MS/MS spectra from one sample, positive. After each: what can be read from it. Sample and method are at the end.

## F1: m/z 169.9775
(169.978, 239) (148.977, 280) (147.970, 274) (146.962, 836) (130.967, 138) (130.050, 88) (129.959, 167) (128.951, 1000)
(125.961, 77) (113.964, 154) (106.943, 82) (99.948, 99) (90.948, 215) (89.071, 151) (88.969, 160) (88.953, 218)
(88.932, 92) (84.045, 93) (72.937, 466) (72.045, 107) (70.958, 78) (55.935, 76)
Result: Likely inorganic or metal-containing ion. (p = 0.65). RT 7.7 min.

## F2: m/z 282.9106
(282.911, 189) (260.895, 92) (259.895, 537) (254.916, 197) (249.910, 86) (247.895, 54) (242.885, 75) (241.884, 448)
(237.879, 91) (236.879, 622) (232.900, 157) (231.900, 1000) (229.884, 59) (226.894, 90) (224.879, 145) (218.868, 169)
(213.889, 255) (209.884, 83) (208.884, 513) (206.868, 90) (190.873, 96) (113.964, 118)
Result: Likely inorganic or metal-containing ion. (p = 0.80). RT 7.8 min.

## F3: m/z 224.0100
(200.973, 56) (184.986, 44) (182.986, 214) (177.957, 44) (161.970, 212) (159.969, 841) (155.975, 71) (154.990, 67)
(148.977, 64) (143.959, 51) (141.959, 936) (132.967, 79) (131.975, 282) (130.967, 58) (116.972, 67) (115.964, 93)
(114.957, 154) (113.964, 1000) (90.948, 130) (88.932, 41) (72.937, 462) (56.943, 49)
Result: Likely inorganic or metal-containing ion. (p = 0.80). RT 7.8 min.

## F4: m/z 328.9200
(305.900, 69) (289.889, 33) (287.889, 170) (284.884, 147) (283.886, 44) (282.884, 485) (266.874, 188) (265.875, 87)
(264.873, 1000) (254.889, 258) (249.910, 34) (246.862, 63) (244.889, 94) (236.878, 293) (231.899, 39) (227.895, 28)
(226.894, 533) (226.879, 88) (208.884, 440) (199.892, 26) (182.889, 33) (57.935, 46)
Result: Likely inorganic or metal-containing ion. (p = 0.80). RT 7.8 min.

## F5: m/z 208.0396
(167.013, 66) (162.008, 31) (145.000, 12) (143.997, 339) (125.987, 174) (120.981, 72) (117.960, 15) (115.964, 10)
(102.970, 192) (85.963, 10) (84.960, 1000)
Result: Likely calcium adduct ion: CaC7H10N3O2+. (p = 0.80). RT 7.8 min.

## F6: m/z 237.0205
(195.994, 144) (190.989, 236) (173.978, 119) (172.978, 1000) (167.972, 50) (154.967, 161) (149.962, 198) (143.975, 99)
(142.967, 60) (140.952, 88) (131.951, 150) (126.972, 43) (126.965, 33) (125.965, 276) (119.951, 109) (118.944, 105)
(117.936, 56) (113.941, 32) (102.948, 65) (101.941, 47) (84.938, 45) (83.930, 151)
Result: Likely inorganic or metal-containing ion. (p = 0.80). RT 7.8 min.

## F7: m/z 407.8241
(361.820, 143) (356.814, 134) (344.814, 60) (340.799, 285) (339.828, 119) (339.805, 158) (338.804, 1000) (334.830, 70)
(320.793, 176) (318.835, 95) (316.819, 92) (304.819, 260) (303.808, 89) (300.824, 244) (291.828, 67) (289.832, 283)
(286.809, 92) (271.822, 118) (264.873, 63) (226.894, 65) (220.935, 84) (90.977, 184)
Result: Likely inorganic or metal-containing ion. (p = 0.80). RT 7.8 min.

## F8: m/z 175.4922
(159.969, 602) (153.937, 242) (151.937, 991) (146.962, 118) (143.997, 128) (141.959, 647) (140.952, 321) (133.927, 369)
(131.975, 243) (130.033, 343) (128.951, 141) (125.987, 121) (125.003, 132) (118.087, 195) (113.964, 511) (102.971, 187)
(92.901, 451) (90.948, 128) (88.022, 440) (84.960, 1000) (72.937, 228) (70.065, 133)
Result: Likely inorganic or metal-containing ion. (p = 0.80). RT 7.8 min.

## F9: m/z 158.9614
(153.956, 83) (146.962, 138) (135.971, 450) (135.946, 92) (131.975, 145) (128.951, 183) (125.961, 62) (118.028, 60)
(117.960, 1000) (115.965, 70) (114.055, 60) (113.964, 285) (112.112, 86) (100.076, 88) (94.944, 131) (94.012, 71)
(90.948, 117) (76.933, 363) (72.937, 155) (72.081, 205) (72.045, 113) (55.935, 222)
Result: Likely inorganic or metal-containing ion. This scan alone may not settle the call. (p = 0.78). RT 7.8 min.

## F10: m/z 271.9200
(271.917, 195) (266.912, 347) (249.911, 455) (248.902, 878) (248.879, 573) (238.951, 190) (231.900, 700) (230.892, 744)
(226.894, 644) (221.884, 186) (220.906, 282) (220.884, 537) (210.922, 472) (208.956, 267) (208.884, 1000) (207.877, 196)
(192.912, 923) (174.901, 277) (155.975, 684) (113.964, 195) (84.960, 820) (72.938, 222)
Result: Likely inorganic or metal-containing ion. (p = 0.80). RT 7.8 min.

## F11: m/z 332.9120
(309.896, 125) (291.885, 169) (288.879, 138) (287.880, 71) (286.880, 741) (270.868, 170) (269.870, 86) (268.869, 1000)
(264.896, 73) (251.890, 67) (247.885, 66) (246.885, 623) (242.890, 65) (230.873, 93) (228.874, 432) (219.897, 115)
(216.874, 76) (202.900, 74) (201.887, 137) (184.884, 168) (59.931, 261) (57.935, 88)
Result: Likely inorganic or metal-containing ion. (p = 0.80). RT 7.8 min.

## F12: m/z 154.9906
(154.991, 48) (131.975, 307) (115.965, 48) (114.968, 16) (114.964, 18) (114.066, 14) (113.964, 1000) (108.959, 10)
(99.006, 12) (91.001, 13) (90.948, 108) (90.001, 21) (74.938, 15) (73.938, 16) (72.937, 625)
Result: Likely inorganic or metal-containing ion. (p = 0.80). RT 7.8 min.

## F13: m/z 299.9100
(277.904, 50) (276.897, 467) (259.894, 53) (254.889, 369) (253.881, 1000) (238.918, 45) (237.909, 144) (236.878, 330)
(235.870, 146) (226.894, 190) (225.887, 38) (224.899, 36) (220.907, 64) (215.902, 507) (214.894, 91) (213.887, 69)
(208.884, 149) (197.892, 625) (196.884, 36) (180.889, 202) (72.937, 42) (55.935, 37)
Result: Likely inorganic or metal-containing ion. (p = 0.80). RT 7.9 min.

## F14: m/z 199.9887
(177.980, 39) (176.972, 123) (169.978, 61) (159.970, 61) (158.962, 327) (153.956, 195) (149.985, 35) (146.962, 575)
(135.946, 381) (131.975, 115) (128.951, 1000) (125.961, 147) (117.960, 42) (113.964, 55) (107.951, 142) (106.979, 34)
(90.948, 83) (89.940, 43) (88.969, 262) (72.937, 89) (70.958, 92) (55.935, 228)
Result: Likely inorganic or metal-containing ion. (p = 0.80). RT 7.9 min.

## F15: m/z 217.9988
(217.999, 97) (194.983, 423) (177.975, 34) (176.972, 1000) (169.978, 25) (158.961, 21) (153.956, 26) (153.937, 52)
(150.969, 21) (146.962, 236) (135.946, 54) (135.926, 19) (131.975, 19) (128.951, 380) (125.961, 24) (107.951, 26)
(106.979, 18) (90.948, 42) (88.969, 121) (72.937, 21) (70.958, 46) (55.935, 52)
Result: Likely inorganic or metal-containing ion. (p = 0.80). RT 7.9 min.

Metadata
Sample origin: Mus musculus
Mass spectrometer: Q Exactive
Study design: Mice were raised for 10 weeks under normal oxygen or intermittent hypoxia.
This injection: material: pulmonary artery
Project: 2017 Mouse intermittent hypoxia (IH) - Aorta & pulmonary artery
Tags: intermittent hypoxia, Pulmonary Artery, Aorta
MassIVE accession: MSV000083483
